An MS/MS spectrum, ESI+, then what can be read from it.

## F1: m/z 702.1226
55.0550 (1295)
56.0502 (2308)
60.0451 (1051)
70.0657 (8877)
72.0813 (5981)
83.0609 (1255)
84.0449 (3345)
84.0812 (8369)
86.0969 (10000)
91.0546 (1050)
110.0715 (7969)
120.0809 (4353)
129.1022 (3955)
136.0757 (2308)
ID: Small ions: 120.0809 C8H10N+, 110.0715 C5H8N3+, 91.0546 C7H7+, 86.0969 C5H12N+, 84.0812 C5H10N+, 84.0449 C4H6NO+, 83.0609 C4H7N2+, 72.0813 C4H10N+, 70.0657 C4H8N+, 60.0451 C2H6NO+, 56.0502 C3H6N+, 55.0550 C4H7+. Commonly read as 120.0809 (phenylalanine immonium), 110.0715 (histidine immonium), 84.0812 (lysine or pipecolate immonium), though other structures fit. No confident formula. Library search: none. tR 2.7 min.

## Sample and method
Acquired on: Q Exactive Plus
This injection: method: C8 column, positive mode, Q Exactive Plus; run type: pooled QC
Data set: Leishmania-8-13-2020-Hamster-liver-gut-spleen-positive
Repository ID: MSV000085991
